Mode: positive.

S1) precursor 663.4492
[495.2646, 999] C30H40O4P+, [551.3269, 726] C34H48O4P+, [607.3894, 204] C38H56O4P+ (loss of C4H8), [439.2025, 131] C26H32O4P+,
[663.4520, 18] precursor
Likely Tris(2,4-di-tert-butylphenyl)phosphate, CC(C)(C)c1ccc(OP(=O)(Oc2ccc(C(C)(C)C)cc2C(C)(C)C)Oc2ccc(C(C)(C)C)cc2C(C)(C)C)c(C(C)(C)C)c1 or a close isomer (C42H63O4P, [M+H]+). Class: Organic phosphoric acids and derivatives. RT = 59.8 min.
Possible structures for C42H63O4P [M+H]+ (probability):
  Tris(2,4-di-tert-butylphenyl)phosphate, CC(C)(C)c1ccc(OP(=O)(Oc2ccc(C(C)(C)C)cc2C(C)(C)C)Oc2ccc(C(C)(C)C)cc2C(C)(C)C)c(C(C)(C)C)c1: 40%
  tris(3,5-ditert-butylphenyl) phosphate, CC(C)(C)c1cc(OP(=O)(Oc2cc(C(C)(C)C)cc(C(C)(C)C)c2)Oc2cc(C(C)(C)C)cc(C(C)(C)C)c2)cc(C(C)(C)C)c1: 4%
  other: 56%

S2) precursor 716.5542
[378.2998, 999] C23H40NO3+, [392.3068, 446], [339.2995, 256], [698.5817, 217],
[325.2464, 112], [364.2773, 112], [353.3160, 38], [184.0113, 38],
[406.3083, 32], [575.5416, 29], [280.2823, 18], [350.2820, 11]
Likely formula C40H78NO7P ([M+H]+, ion C40H79NO7P+). Class: Glycerophospholipids. A better scan would help confirm this. RT = 59.8 min

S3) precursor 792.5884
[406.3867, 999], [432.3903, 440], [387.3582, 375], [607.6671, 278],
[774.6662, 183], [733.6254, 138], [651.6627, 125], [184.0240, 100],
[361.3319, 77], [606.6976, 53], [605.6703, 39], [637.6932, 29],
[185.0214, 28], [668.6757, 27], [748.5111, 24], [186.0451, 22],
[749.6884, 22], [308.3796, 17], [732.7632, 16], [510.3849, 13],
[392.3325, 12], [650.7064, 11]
Ion formula probably C46H83NO7P+. A better scan would help confirm this. Much of the strong signal is not assigned to this ion. RT = 60.0 min

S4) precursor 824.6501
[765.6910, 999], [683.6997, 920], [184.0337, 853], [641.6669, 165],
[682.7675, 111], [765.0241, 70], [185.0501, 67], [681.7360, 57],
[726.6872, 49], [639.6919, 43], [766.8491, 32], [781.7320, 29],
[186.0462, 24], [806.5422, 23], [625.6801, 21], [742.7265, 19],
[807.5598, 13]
Ion formula probably C48H91NO7P+. A better scan would help confirm this. RT = 60.1 min

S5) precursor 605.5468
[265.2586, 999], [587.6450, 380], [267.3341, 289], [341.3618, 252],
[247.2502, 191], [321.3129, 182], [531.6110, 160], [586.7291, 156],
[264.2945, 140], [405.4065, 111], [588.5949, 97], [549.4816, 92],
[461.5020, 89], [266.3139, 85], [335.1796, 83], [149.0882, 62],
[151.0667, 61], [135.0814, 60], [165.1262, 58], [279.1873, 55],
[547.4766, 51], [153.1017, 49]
The ion is C39H73O4+. A better scan would help confirm this. RT = 60.1 min

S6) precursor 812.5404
[207.9977, 999], [184.0728, 902] C5H15NO4P+, [605.5488, 313] C39H73O4+, [146.9815, 274],
[628.5335, 261], [627.5308, 233] C41H71O4+, [752.5248, 199], [629.5367, 130],
[753.5290, 105] C42H76NO8P+•, [606.5519, 103], [120.9658, 71], [185.0765, 67],
[725.5082, 48] C41H74O8P+ (loss of C3H5NO2), [607.5558, 46], [341.3041, 21], [147.9848, 19],
[110.0208, 16], [124.9995, 15], [751.5186, 15], [714.5562, 13],
[441.2361, 12], [186.0775, 11]
Probably PS 38:4, C44H78NO10P, as [M+H]+. RT = 60.1 min

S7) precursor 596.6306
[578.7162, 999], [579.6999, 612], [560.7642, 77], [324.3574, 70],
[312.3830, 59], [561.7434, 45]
Ion formula probably C39H82NO2+. A better scan would help confirm this. RT = 60.3 min

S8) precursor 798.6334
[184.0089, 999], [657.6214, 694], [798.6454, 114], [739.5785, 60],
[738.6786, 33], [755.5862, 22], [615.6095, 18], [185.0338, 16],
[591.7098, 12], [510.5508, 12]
Ion formula probably C46H89NO7P+. A better scan would help confirm this. RT = 60.3 min

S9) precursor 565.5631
[310.3097, 999] C20H40NO+, [282.2785, 979] C18H36NO+, [299.3054, 347] C18H39N2O+, [327.3365, 345] C20H43N2O+,
[281.2951, 237] C18H37N2+, [309.3263, 232] C20H41N2+, [311.3130, 117], [283.2818, 109],
[328.3400, 44], [300.3083, 38], [565.5670, 23] precursor
Likely N-[2-(hexadecanoylamino)ethyl]octadecanamide, CCCCCCCCCCCCCCCCCC(=O)NCCNC(=O)CCCCCCCCCCCCCCC or a close isomer (C36H72N2O2, [M+H]+). Class: Fatty Acyls. RT = 60.3 min.
Possible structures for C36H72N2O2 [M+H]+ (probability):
  N-[2-(hexadecanoylamino)ethyl]octadecanamide, CCCCCCCCCCCCCCCCCC(=O)NCCNC(=O)CCCCCCCCCCCCCCC: 73%
  other: 27%

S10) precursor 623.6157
[310.3092, 999] C20H40NO+, [327.3359, 962] C20H43N2O+, [299.3047, 928] C18H39N2O+, [282.2781, 879] C18H36NO+,
[281.2945, 534] C18H37N2+, [309.3254, 486] C20H41N2+, [565.5645, 446] C36H73N2O2+ (loss of C2H6N2), [328.3394, 208],
[296.2944, 196] C19H38NO+, [511.2573, 192], [311.3131, 169], [566.5674, 169],
[283.2808, 146], [300.3078, 144], [606.6172, 143], [357.3467, 126] C21H45N2O2+,
[284.2950, 86] C18H38NO+, [371.3629, 85] C22H47N2O2+, [605.5811, 75], [339.3365, 57] C21H43N2O+,
[605.6640, 57], [109.1005, 55] C8H13+
Ion formula probably C38H79N4O2+. A better scan would help confirm this. RT = 60.3 min.
Possible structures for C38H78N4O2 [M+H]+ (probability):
  CCCCCCCCCCCCCCCC(=O)NCCNCCNCCNC(=O)CCCCCCCCCCCCCCC: 27%
  other: 73%

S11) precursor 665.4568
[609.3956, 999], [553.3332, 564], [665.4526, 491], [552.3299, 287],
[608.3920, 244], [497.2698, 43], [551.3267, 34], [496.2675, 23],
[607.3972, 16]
Tentative formulas, best first: C38H65O9+, score 0.54. Top candidate: [M+H]+ of C38H64O9. Assuming C38H65O9+: peaks explained: 609.3956 C34H57O9+, 553.3332 C30H49O9+. Precursor loses C4H8 to 609.3956. RT = 60.3 min

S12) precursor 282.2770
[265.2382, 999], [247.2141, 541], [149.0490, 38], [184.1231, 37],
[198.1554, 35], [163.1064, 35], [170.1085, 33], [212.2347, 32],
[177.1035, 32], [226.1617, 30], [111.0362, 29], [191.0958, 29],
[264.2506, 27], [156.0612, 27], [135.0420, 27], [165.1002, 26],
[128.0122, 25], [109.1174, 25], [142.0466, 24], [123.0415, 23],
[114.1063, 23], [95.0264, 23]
The ion is C18H36NO+. A better scan would help confirm this. RT = 60.4 min

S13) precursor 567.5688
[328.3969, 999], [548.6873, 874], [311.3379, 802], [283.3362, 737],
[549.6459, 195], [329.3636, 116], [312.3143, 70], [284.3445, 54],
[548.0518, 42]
Ion formula probably C36H73N2O2+. The selected precursor is its M+2 isotope peak. RT = 60.4 min

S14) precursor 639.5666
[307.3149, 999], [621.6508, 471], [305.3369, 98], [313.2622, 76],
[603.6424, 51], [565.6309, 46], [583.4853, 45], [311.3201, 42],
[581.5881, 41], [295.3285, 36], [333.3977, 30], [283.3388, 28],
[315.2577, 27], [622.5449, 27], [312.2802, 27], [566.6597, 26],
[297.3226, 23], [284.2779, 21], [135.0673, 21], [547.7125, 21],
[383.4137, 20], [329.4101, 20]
Ion formula probably C43H75O3+. A better scan would help confirm this. Much of the strong signal is not assigned to this ion. RT = 60.4 min

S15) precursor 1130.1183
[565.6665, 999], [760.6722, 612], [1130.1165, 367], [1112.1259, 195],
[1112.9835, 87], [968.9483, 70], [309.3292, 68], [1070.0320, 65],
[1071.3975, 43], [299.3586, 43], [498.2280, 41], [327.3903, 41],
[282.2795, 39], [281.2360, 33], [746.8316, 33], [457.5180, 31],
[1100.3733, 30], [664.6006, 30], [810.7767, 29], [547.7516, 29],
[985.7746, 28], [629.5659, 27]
Ion formula probably C72H145N4O4+. This ion alone may not settle the call. Much of the strong signal is not assigned to this ion. RT = 60.5 min

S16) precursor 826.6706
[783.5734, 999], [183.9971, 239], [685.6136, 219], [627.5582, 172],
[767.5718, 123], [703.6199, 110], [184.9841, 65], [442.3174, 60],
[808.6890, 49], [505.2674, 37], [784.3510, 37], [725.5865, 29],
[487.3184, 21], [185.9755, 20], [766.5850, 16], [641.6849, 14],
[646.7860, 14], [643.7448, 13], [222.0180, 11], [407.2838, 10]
Ion formula probably C48H92NO9+. A better scan would help confirm this. Much of the strong signal is not assigned to this ion. RT = 60.6 min

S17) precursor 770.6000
[711.5275, 999] C39H77NaO7P+ (loss of C3H9N), [146.9814, 891] C2H5NaO4P+, [565.5535, 739] C37H73O3+, [184.0727, 711],
[587.5358, 240], [770.5991, 83] precursor, [239.2368, 36], [124.9994, 20],
[95.0851, 17], [297.2781, 15], [99.1162, 13], [161.9622, 12],
[667.4929, 11], [113.1323, 10]
Ion formula probably C42H86NNaO7P+. Class: Glycerophospholipids. A better scan would help confirm this. RT = 60.7 min

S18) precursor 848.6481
[183.9757, 999], [707.6477, 354], [789.6699, 172], [663.6982, 154],
[788.6283, 148] C48H87NO5P+ (loss of C2H4O2), [747.6494, 26], [661.7416, 23], [662.6484, 21],
[830.6185, 20], [538.5699, 17], [665.5975, 16], [184.7740, 15],
[787.7219, 14]
Likely formula C50H90NO7P ([M+H]+, ion C50H91NO7P+). A better scan would help confirm this. RT = 60.9 min

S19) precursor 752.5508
[164.0079, 999] C2H8NNaO4P+, [709.5119, 983] C39H75NaO7P+ (loss of C2H5N), [120.9657, 701], [307.2987, 540] C21H39O+,
[441.2365, 411] C21H39NaO6P+, [589.5538, 356], [611.5356, 316] C39H72NaO3+, [184.0727, 191],
[121.1008, 146] C9H13+, [145.9974, 138] C2H6NNaO3P+, [95.0850, 133] C7H11+, [135.1164, 125] C10H15+,
[445.2674, 119] C21H43NaO6P+, [109.1008, 94] C8H13+, [361.2726, 94] C23H37O3+, [97.0643, 93] C6H9O+,
[186.0773, 91], [185.0765, 88], [752.5536, 85] precursor, [414.2733, 80] C20H42NNaO4P+,
[265.2519, 78] C18H33O+, [97.1006, 77] C7H13+
Ion formula probably C41H80NNaO7P+. Class: Glycerophospholipids. This ion alone may not settle the call. RT = 60.9 min

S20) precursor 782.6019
[641.6158, 999], [723.5264, 335], [421.3703, 126] C30H47N+•, [602.6533, 97],
[393.3351, 93] C25H45O3+, [420.3586, 86] C23H51NO3P+, [422.3734, 66] C23H53NO3P+, [392.3281, 61] C21H47NO3P+,
[390.3373, 52] C25H44NO2+, [764.6614, 52], [620.6525, 44], [599.5772, 42] C41H75O2+,
[394.3206, 36], [362.2994, 25], [391.3361, 22], [389.3347, 21],
[361.3400, 20], [642.3671, 19], [763.6696, 17], [183.9994, 15],
[363.2741, 14], [738.6135, 13]
Ion formula probably C45H85NO7P+. Class: Glycerophospholipids. A better scan would help confirm this. RT = 61.0 min

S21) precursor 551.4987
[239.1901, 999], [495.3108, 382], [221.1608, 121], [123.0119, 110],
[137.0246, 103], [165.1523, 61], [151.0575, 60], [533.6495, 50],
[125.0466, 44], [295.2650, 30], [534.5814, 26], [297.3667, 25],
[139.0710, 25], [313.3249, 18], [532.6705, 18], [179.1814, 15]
The ion is C35H67O4+. A better scan would help confirm this. RT = 61.1 min

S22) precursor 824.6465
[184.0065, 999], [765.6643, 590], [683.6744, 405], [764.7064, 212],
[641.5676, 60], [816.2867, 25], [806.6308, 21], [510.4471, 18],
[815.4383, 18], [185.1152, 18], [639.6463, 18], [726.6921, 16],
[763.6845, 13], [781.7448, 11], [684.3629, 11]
The ion is C48H91NO7P+. A better scan would help confirm this. RT = 61.1 min

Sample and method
Organism or sample type: Homo sapiens
MS platform: LTQ Orbitrap Velos
Study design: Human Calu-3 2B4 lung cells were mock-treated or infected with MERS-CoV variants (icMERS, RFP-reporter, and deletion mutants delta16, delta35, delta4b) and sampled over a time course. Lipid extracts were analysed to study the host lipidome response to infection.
Method: lipidomics, positive mode
Material: Calu-3 2B4 cells
Time: 18 hours
Treatment: mock infection
Data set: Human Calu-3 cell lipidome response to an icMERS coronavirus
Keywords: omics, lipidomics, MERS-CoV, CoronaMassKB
